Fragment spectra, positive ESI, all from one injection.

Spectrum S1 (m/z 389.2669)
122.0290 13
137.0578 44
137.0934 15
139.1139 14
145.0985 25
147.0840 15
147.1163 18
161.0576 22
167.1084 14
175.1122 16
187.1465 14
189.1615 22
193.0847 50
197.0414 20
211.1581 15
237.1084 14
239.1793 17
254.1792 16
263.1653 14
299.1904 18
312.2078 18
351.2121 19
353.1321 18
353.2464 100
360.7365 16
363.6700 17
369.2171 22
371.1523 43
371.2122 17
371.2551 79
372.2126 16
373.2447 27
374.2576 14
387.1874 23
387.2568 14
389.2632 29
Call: Composition C24H37O4+; not identified further. Much of the strong signal is not assigned to this ion. RT = 3.9 min

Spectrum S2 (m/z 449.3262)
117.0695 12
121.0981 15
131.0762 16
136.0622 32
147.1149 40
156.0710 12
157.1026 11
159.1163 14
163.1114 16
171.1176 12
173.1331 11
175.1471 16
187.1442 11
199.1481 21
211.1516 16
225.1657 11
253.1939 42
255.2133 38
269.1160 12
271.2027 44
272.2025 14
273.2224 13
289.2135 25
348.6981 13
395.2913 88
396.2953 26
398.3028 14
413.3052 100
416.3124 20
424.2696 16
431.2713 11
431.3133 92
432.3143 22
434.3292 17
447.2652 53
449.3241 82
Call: Composition C27H45O5+; not identified further. RT = 3.9 min

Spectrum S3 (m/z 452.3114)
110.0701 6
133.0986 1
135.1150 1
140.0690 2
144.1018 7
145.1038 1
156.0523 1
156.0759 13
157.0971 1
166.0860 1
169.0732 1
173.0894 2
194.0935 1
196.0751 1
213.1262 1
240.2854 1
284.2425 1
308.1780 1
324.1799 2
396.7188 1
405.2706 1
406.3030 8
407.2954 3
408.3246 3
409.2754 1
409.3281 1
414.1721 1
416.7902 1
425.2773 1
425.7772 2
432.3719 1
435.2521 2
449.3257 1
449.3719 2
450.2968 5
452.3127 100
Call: Tentative composition C24H42N3O5+. (p = 0.66). RT = 4.0 min.
Chance of each structure for C24H41N3O5 [M+H]+: 11% O=C(O)CCCCCCCCCCCCCCCCC(=O)NC(Cc1cnc[nH]1)C(=O)O (in silico); 89% something else
Peak formulas, by exact mass: 452.3127 C24H42N3O5+ (precursor); 406.3030 C23H40N3O3+ (CH2O2 lost); 324.1799 C17H26NO5+ (C7H16N2 lost); 213.1262 C15H17O+; 196.0751 C13H10NO+; 166.0860 C9H12NO2+; 157.0971 C7H13N2O2+; 156.0759 C6H10N3O2+; 144.1018 C7H14NO2+; 110.0701 C5H8N3+

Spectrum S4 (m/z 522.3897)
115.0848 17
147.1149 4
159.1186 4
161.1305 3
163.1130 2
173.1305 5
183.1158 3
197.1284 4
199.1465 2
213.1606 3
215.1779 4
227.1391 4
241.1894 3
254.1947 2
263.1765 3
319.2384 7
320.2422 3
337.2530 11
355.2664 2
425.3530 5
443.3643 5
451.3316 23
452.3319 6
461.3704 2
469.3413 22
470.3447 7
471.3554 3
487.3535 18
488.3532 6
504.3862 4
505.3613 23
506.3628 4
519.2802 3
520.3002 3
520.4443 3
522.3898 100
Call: [M+H]+ of C29H51N3O5; a weak lead is CC(CCC(=O)NCCCCNC(N)=O)C1CCC2C3C(O)C(O)C4CC(O)CCC4(C)C3CCC12C or something close to it. Likely class: Steroids and steroid derivatives. (p = 0.51). RT = 4.0 min.
Chance of each structure for C29H51N3O5 [M+H]+: 39% CC(CCC(=O)NCCCCNC(N)=O)C1CCC2C3C(O)C(O)C4CC(O)CCC4(C)C3CCC12C; 61% something else
Peak formulas, by exact mass: 522.3898 C29H52N3O5+ (precursor); 505.3613 C29H49N2O5+ (NH3 lost); 487.3535 C29H47N2O4+ (H2O + NH3 lost); 469.3413 C29H45N2O3+ (2 H2O + NH3 lost); 461.3704 C28H49N2O3+ (CH3NO2 lost); 451.3316 C29H43N2O2+ (H9NO3 lost); 425.3530 C28H45N2O+ (CH7NO4 lost); 319.2384 C19H31N2O2+; 241.1894 C13H25N2O2+; 227.1391 C11H19N2O3+; 215.1779 C16H23+; 199.1465 C15H19+; 197.1284 C10H17N2O2+; 183.1158 C14H15+

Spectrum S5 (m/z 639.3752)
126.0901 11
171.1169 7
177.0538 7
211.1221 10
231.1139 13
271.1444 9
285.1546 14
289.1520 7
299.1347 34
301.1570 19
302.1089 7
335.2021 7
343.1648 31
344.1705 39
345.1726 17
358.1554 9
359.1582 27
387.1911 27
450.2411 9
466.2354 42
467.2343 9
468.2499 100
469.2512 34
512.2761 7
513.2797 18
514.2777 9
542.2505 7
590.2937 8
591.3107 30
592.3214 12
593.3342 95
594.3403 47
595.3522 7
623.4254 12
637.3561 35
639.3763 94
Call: Likely formula C35H50N4O7 ([M+H]+, ion C35H51N4O7+). (p = 0.75). RT = 4.0 min.
Peak formulas, by exact mass: 639.3763 C35H51N4O7+ (precursor); 592.3214 C33H44N4O6+•; 514.2777 C29H40NO7+ (C6H11N3 lost); 513.2797 C28H39N3O6+•; 466.2354 C28H34O6+•; 387.1911 C21H27N2O5+; 359.1582 C19H23N2O5+; 344.1705 C16H26NO7+; 343.1648 C19H23N2O4+; 301.1570 C22H21O+; 299.1347 C12H19N4O5+; 285.1546 C12H21N4O4+; 271.1444 C16H19N2O2+; 211.1221 C14H15N2+; 177.0538 C10H9O3+; 171.1169 C13H15+; 126.0901 C7H12NO+

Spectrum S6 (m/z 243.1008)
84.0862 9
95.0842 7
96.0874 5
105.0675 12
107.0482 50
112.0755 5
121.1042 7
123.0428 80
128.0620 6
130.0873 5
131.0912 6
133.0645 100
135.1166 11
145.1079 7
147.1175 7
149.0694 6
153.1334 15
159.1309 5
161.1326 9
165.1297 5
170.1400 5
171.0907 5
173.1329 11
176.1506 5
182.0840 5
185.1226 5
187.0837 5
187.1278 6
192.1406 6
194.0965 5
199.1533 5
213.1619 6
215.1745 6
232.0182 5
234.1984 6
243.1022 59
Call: Small ions: 135.1166 C10H15+. Formula: undetermined. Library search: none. RT = 4.0 min

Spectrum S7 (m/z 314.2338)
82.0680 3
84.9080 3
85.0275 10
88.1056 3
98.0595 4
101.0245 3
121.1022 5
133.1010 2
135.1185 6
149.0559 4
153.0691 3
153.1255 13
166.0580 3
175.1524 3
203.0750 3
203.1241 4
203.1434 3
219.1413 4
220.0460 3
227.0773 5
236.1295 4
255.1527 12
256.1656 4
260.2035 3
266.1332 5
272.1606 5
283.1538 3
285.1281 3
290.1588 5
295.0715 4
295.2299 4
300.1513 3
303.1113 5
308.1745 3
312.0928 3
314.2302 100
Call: Small ions: 85.0275 C4H5O2+. Formula: undetermined. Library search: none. RT = 4.0 min

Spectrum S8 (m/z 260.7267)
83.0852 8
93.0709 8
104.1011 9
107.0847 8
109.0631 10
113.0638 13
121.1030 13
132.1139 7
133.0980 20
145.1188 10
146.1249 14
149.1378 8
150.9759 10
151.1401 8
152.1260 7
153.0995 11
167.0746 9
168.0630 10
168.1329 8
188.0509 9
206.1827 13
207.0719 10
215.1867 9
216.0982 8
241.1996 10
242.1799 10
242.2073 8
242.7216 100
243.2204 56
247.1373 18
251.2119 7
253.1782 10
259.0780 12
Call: Formula: undetermined. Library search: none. RT = 4.0 min

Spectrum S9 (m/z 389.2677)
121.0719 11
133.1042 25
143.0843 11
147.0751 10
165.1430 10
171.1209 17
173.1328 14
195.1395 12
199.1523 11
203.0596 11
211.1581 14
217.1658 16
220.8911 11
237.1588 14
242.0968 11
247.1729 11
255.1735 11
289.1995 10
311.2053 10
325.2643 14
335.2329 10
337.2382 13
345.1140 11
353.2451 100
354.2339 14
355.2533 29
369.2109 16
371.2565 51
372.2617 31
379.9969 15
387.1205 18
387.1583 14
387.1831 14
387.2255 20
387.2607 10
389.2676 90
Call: Composition C24H37O4+; not identified further. RT = 4.1 min

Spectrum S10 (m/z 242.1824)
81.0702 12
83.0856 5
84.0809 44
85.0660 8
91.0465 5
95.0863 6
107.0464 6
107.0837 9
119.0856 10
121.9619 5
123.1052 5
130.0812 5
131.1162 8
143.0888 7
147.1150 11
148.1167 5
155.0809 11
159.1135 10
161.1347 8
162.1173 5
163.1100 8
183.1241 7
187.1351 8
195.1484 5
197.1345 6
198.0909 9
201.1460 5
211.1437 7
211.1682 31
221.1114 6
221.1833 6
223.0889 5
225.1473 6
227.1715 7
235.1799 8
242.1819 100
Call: Formula: undetermined. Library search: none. RT = 4.1 min

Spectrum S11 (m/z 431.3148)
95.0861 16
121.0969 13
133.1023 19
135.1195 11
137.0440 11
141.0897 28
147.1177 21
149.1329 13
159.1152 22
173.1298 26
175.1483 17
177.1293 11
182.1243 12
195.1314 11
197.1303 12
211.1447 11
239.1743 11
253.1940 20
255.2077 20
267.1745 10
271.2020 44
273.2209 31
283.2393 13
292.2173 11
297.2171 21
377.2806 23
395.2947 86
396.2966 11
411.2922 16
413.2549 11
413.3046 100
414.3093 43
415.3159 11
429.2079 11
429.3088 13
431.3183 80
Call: Neutral losses: H2O to 413.3046, 2 H2O to 395.2947. Small ions: 121.0969 C4H13N2O2+. Formula: undetermined. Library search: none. RT = 4.1 min

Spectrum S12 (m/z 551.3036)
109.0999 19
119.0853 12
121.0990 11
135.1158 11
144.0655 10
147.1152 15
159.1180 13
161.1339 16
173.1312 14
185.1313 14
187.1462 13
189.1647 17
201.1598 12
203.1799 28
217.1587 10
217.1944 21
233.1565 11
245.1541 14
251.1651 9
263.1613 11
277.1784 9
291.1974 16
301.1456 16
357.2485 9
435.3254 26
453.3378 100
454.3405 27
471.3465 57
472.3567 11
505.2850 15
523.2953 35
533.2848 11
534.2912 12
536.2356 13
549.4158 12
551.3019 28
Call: Tentative composition C30H47O7S+. This scan alone may not settle the call. RT = 4.2 min

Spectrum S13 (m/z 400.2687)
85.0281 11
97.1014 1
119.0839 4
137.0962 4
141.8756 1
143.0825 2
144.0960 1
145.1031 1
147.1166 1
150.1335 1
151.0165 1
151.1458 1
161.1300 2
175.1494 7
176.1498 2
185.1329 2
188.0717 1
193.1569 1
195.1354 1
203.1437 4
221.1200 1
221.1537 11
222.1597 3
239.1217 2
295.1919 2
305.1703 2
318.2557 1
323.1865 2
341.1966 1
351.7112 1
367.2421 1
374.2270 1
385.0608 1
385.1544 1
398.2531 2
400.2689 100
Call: Tentative composition C21H38NO6+. RT = 4.2 min

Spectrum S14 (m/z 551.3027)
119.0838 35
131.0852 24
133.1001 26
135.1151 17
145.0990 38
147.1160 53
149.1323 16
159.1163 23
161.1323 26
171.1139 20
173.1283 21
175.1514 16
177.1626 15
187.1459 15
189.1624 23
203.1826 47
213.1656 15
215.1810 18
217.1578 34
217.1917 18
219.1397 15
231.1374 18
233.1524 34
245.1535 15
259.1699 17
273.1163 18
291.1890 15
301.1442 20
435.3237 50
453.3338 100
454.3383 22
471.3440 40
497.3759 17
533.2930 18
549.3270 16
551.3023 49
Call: Likely formula C30H46O7S ([M+H]+, ion C30H47O7S+). (p = 0.81). RT = 4.2 min.
Peak formulas, by exact mass: 551.3023 C30H47O7S+ (precursor); 533.2930 C30H45O6S+ (H2O lost); 471.3440 C30H47O4+ (SO3 lost); 453.3338 C30H45O3+ (H2O4S lost); 301.1442 C15H25O4S+; 245.1535 C16H21O2+; 233.1524 C15H21O2+; 231.1374 C15H19O2+; 219.1397 C11H23O2S+; 217.1578 C15H21O+; 215.1810 C13H27S+; 213.1656 C13H25S+; 203.1826 C12H27S+; 189.1624 C14H21+; 177.1626 C13H21+; 175.1514 C10H23S+; 161.1323 C12H17+; 159.1163 C12H15+; 149.1323 C11H17+; 147.1160 C11H15+; 133.1001 C10H13+; 131.0852 C10H11+

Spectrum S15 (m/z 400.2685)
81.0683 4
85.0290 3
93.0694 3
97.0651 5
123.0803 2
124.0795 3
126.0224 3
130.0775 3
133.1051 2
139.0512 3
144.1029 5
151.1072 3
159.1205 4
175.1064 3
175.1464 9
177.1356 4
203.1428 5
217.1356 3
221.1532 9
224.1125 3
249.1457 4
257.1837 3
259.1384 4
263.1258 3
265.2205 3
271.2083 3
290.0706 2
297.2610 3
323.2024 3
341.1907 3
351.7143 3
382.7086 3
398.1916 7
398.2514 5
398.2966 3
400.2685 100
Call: Tentative composition C21H38NO6+. RT = 4.2 min

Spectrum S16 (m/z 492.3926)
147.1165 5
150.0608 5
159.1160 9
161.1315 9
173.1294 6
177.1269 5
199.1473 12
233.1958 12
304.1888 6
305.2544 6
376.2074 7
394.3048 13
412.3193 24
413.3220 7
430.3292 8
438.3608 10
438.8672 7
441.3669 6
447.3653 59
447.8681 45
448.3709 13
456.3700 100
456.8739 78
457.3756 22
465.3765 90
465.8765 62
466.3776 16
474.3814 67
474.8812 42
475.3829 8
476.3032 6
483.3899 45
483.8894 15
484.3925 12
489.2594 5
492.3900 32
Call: Neutral losses: H2O to 474.3814, 2 H2O to 456.3700, 3 H2O to 438.3608. Small ions: 161.1315 C12H17+, 159.1160 C12H15+. Formula: undetermined. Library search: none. RT = 4.2 min

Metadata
Species: Mus musculus
Acquired on: maXis
Treatment: saline, Streptococcus
Material: feces
Title: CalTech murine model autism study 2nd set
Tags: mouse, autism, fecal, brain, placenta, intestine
